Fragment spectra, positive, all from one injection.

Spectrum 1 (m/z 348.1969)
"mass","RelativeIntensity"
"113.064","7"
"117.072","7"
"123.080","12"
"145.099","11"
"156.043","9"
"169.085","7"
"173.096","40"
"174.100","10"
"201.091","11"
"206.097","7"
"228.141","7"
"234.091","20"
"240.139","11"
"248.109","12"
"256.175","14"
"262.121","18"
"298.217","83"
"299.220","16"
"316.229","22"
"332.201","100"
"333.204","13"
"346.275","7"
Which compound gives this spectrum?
Unknown. It comes off at 357 s.

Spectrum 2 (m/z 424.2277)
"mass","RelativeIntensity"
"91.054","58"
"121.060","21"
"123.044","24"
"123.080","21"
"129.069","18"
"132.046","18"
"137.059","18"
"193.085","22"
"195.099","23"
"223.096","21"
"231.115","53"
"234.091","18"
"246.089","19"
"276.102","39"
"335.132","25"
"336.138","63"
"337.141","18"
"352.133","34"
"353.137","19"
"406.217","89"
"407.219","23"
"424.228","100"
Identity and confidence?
Precursor loses H2O to 406.217. Low-mass fragments fit 91.054 C7H7+. It comes off at 362 s.

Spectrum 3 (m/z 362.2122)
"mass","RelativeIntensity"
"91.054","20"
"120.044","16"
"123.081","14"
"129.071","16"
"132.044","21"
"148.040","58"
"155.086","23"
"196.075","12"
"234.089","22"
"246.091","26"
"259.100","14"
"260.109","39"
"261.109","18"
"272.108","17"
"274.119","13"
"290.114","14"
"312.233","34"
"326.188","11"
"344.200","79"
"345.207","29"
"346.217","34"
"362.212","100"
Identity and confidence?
Fragment formulas: 344.200 C24H26NO+, 246.091 C17H12NO+, 155.086 C12H11+, 148.040 C8H6NO2+, 132.044 C8H6NO+, 91.054 C7H7+. C24H28NO2+; most likely C24H27NO2 as [M+H]+. No structure assigned. It comes off at 367 s.

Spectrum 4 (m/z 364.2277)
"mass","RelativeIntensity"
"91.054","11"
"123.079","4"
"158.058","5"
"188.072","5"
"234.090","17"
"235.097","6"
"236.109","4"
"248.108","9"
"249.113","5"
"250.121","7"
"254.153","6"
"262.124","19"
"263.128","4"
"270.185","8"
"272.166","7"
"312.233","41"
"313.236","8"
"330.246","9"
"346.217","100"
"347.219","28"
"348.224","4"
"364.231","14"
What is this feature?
Precursor loses H2O to 346.217. C24H30NO2+; most likely C24H29NO2 as [M+H]+. No structure assigned. It comes off at 369 s.

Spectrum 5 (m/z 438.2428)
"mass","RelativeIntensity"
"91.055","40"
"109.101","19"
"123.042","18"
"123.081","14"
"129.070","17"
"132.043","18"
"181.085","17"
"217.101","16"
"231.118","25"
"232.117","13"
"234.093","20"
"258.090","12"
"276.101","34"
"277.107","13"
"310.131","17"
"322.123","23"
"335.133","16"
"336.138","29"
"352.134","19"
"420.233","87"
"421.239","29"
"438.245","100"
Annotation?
Precursor loses H2O to 420.233. Fragment formulas: 420.233 C30H30NO+, 91.055 C7H7+. Ion formula probably C30H32NO2+. It comes off at 371 s.

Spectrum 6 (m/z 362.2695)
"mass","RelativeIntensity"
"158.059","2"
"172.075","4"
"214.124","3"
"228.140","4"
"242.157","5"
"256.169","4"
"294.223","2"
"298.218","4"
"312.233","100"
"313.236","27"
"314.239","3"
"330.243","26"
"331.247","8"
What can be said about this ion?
Precursor loses CH4O to 330.243. Fragments: 330.243 C21H32NO2+, 312.233 C21H30NO+, 298.218 C20H28NO+. C22H36NO3+; most likely C22H35NO3 as [M+H]+. No structure assigned. It comes off at 372 s.

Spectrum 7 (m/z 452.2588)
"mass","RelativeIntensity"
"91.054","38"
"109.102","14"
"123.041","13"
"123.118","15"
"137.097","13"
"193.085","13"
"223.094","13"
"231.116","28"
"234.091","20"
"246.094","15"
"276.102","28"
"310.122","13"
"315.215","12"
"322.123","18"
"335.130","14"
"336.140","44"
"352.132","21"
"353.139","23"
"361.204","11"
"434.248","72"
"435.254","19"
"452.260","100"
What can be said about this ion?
Precursor loses H2O to 434.248. Low-mass fragments fit 137.097 C9H13O+, 109.102 C8H13+, 91.054 C7H7+. It comes off at 381 s.

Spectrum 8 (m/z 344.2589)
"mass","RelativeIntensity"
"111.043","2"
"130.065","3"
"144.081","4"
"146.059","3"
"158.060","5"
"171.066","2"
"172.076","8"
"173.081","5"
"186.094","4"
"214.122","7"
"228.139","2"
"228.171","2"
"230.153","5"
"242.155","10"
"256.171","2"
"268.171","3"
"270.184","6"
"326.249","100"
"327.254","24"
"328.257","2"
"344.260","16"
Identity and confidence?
Precursor loses H2O to 326.249. Ion formula probably C22H34NO2+. This scan alone may not settle the call. It comes off at 390 s.

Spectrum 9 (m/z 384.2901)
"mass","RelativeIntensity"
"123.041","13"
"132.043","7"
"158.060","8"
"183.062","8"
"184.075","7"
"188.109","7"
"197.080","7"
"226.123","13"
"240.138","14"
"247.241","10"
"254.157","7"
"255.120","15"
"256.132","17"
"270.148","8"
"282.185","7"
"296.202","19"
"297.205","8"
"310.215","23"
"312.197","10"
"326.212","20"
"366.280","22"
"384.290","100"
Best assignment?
Precursor loses H2O to 366.280. Candidate ion formulas, none certain: C25H38NO2+ 0.91. The first would be C25H37NO2 as [M+H]+. If C25H38NO2+: main product ions: 366.280 C25H36NO+, 326.212 C21H28NO2+, 310.215 C21H28NO+, 296.202 C20H26NO+, 240.138 C16H18NO+, 226.123 C15H16NO+. It comes off at 403 s.

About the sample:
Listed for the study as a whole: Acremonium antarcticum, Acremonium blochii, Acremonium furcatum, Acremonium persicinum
MS platform: impact HD
Preparation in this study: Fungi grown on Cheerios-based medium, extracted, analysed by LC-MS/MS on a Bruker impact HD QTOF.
Run details: method: LC-MS/MS, Bruker impact HD; medium: Cheerios-based medium
Study: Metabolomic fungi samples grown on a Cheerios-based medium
Tags: Metabolomic, fungi, Microbes, Cheerios
